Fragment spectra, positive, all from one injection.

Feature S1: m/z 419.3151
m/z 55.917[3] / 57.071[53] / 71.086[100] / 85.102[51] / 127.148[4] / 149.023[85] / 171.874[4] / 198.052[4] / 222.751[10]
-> Ion C26H43O4+, likely [M+H]+ of C26H42O4; structure open. Likely class: Benzene and substituted derivatives. Confidence 0.97. It comes off at 3 s.
Annotated peaks: 57.071 C4H9+; 71.086 C5H11+; 85.102 C6H13+; 149.023 C8H5O3+
Structure candidates for C26H42O4 [M+H]+, most likely first: Diisononyl phthalate, CC(C)CCCCCCOC(=O)c1ccccc1C(=O)OCCCCCCC(C)C: 0.30; Bis(3,5,5-trimethylhexyl) phthalate, CC(CCOC(=O)c1ccccc1C(=O)OCCC(C)CC(C)(C)C)CC(C)(C)C: 0.05; bis(2,4-dimethylheptyl) benzene-1,2-dicarboxylate, CCCC(C)CC(C)COC(=O)c1ccccc1C(=O)OCC(C)CC(C)CCC: 0.03; something else: 0.62

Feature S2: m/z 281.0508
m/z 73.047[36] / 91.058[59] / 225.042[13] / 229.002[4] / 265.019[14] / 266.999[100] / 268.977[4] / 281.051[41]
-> Likely siloxane background ion. Confidence 0.95. It comes off at 8 s.

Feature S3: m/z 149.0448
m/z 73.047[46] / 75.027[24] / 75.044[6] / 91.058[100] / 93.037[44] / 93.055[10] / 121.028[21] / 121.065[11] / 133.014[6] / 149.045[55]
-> Low-mass fragments fit 93.055 C3H9O3+, 75.044 C3H7O2+. It comes off at 8 s.

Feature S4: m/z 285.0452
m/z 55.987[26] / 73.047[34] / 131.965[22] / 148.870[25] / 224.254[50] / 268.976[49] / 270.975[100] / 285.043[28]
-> Likely inorganic or metal-containing ion. Confidence 0.65. It comes off at 11 s.

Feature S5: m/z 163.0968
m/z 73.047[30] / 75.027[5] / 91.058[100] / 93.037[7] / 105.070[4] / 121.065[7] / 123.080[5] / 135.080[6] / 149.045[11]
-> Unknown. It comes off at 11 s.

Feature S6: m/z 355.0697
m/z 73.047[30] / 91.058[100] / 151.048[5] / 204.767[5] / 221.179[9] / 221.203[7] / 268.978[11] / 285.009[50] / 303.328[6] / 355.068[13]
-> Likely siloxane background ion. Confidence 0.95. It comes off at 12 s.

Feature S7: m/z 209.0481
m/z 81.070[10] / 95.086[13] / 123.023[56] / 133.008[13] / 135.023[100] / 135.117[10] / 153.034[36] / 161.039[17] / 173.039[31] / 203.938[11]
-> Probably not a sample metabolite as such: calcium adduct ion, CaC9H13O3+. Confidence 0.57. It comes off at 14 s.

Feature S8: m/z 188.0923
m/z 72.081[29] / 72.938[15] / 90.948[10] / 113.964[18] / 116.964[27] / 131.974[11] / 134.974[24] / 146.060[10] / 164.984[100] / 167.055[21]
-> Likely siloxane background ion. A better scan would help confirm this. Confidence 0.93. It comes off at 14 s.

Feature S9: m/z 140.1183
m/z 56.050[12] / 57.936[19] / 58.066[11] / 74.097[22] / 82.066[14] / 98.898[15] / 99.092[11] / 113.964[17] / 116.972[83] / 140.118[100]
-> Best ion formula, uncertain: C7H14N3+. It comes off at 15 s.

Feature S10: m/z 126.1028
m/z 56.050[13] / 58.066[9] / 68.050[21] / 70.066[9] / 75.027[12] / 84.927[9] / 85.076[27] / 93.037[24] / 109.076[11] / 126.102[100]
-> Best ion formula, uncertain: C6H12N3+. Confidence 0.88. It comes off at 15 s.
Annotated peaks: 56.050 C3H6N+; 58.066 C3H8N+; 68.050 C4H6N+; 70.066 C4H8N+; 85.076 C4H9N2+; 109.076 C6H9N2+; 126.102 C6H12N3+ precursor

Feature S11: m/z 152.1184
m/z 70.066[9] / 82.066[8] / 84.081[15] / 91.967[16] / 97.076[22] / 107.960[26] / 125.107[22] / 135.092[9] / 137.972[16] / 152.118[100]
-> Best ion formula, uncertain: C8H14N3+. Confidence 0.89. It comes off at 15 s.
Annotated peaks: 70.066 C4H8N+; 82.066 C5H8N+; 84.081 C5H10N+; 97.076 C5H9N2+; 125.107 C7H13N2+; 135.092 C8H11N2+; 152.118 C8H14N3+ precursor

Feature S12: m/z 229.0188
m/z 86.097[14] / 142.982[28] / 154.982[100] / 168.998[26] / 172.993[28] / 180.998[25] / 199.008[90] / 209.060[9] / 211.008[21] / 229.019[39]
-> Neutral losses: H2O to 211.008, CH2O to 199.008, C2H4O2 to 168.998. It comes off at 16 s.

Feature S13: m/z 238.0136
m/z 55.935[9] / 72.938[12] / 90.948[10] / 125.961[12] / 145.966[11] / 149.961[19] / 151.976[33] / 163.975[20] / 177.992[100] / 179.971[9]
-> Likely inorganic or metal-containing ion. Confidence 0.80. It comes off at 16 s.

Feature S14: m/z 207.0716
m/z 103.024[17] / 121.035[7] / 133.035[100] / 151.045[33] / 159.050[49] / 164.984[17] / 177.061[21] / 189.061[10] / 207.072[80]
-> Neutral losses: H2O to 189.061, CH2O to 177.061. It comes off at 16 s.

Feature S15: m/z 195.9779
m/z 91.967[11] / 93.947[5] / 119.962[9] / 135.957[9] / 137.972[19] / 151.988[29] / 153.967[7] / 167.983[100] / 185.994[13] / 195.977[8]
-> Likely inorganic or metal-containing ion. Confidence 0.80. It comes off at 16 s.

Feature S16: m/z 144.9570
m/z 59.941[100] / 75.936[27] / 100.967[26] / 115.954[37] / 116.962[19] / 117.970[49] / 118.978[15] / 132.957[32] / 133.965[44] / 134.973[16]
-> Likely inorganic or metal-containing ion. Confidence 0.80. It comes off at 17 s.

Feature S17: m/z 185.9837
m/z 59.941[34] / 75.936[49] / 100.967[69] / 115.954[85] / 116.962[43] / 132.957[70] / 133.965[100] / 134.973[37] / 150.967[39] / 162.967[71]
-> Likely inorganic or metal-containing ion. Confidence 0.80. It comes off at 17 s.

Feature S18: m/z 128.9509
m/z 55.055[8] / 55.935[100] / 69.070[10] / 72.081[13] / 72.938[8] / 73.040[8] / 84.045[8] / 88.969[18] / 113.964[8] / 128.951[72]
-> Likely inorganic or metal-containing ion. Confidence 0.80. It comes off at 18 s.

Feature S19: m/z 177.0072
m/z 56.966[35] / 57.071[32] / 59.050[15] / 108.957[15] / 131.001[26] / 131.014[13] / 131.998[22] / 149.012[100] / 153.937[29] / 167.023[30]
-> Probably not a sample metabolite as such: calcium adduct ion, CaC4H9O5+. A better scan would help confirm this. Confidence 0.95. It comes off at 19 s.

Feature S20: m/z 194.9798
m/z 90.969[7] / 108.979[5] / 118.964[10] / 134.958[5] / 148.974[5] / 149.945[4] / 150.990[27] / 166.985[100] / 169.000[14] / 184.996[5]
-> Likely inorganic or metal-containing ion. Confidence 0.80. It comes off at 20 s.

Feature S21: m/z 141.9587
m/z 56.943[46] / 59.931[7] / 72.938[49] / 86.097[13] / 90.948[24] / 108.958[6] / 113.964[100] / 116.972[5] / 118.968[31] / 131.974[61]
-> Likely inorganic or metal-containing ion. Confidence 0.80. It comes off at 20 s.

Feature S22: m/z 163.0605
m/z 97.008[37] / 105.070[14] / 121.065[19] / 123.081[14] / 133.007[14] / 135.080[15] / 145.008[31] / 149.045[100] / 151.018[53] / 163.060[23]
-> Probably not a sample metabolite as such: aluminium adduct ion, AlC5H14NOS+. Confidence 0.78. It comes off at 22 s.

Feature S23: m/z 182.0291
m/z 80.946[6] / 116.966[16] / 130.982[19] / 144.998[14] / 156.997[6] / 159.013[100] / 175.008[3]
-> Likely inorganic or metal-containing ion. A better scan would help confirm this. Confidence 0.78. It comes off at 24 s.

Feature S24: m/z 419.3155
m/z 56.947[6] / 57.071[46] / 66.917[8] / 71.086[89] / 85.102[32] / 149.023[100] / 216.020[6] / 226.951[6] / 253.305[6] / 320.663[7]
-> Ion C26H43O4+, likely [M+H]+ of C26H42O4; structure open. Likely class: Benzene and substituted derivatives. Confidence 0.96. It comes off at 32 s.
Annotated peaks: 57.071 C4H9+; 71.086 C5H11+; 85.102 C6H13+; 149.023 C8H5O3+
Structure candidates for C26H42O4 [M+H]+, most likely first: Diisononyl phthalate, CC(C)CCCCCCOC(=O)c1ccccc1C(=O)OCCCCCCC(C)C: 0.30; Bis(3,5,5-trimethylhexyl) phthalate, CC(CCOC(=O)c1ccccc1C(=O)OCCC(C)CC(C)(C)C)CC(C)(C)C: 0.05; bis(2,4-dimethylheptyl) benzene-1,2-dicarboxylate, CCCC(C)CC(C)COC(=O)c1ccccc1C(=O)OCC(C)CC(C)CCC: 0.03; something else: 0.62

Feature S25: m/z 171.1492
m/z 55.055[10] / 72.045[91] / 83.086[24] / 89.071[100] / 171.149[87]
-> Ion C9H19N2O+, likely [M+H]+ of C9H18N2O; structure open. Confidence 0.90. It comes off at 35 s.
Annotated peaks: 55.055 C4H7+; 72.045 C3H6NO+; 83.086 C6H11+; 89.071 C3H9N2O+; 171.149 C9H19N2O+ precursor
Structure candidates for C9H18N2O [M+H]+, most likely first: 3-Cyclohexyl-1,1-dimethylurea, CN(C)C(=O)NC1CCCCC1: 0.28; something else: 0.72

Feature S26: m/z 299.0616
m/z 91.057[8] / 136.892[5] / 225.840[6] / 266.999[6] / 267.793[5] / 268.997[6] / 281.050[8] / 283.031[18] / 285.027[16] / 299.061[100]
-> Likely metal adduct ion. Confidence 0.52. It comes off at 35 s.

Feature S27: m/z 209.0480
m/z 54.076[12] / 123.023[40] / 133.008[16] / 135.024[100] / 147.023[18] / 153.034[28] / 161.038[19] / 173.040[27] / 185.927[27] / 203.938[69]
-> Probably not a sample metabolite as such: calcium adduct ion, CaC9H13O3+. Confidence 0.57. It comes off at 39 s.

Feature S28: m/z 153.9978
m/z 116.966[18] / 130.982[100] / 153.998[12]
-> Likely inorganic or metal-containing ion. Confidence 0.80. It comes off at 40 s.

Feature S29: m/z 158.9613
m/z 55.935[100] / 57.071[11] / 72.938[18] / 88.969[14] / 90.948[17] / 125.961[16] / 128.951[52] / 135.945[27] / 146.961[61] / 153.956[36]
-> Likely inorganic or metal-containing ion. Confidence 0.80. It comes off at 41 s.

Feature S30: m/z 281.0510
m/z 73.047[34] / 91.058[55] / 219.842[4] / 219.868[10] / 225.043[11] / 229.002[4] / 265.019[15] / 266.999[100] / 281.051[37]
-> Likely siloxane background ion. Confidence 0.95. It comes off at 56 s.

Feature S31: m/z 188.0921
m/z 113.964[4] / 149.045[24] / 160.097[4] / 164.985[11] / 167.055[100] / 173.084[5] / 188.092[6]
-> Likely siloxane background ion. Confidence 0.95. It comes off at 58 s.

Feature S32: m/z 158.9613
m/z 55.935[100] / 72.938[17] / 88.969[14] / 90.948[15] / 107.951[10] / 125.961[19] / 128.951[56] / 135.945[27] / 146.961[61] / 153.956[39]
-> Likely inorganic or metal-containing ion. Confidence 0.80. It comes off at 62 s.

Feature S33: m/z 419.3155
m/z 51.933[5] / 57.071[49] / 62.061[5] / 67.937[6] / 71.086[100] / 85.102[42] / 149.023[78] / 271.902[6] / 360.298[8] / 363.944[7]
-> Ion C26H43O4+, likely [M+H]+ of C26H42O4; structure open. Likely class: Benzene and substituted derivatives. Confidence 0.97. It comes off at 64 s.
Annotated peaks: 57.071 C4H9+; 71.086 C5H11+; 85.102 C6H13+; 149.023 C8H5O3+
Structure candidates for C26H42O4 [M+H]+, most likely first: Diisononyl phthalate, CC(C)CCCCCCOC(=O)c1ccccc1C(=O)OCCCCCCC(C)C: 0.30; Bis(3,5,5-trimethylhexyl) phthalate, CC(CCOC(=O)c1ccccc1C(=O)OCCC(C)CC(C)(C)C)CC(C)(C)C: 0.05; bis(2,4-dimethylheptyl) benzene-1,2-dicarboxylate, CCCC(C)CC(C)COC(=O)c1ccccc1C(=O)OCC(C)CC(C)CCC: 0.03; something else: 0.62

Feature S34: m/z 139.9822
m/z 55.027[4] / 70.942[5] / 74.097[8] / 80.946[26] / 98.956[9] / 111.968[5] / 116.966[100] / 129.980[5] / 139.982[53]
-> Likely inorganic or metal-containing ion. Confidence 0.80. It comes off at 64 s.

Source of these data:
Mass spectrometer: Q Exactive HF
This injection: run type: blank
Data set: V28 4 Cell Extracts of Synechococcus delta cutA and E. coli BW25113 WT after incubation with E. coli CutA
Keywords: Pulldown, CutA
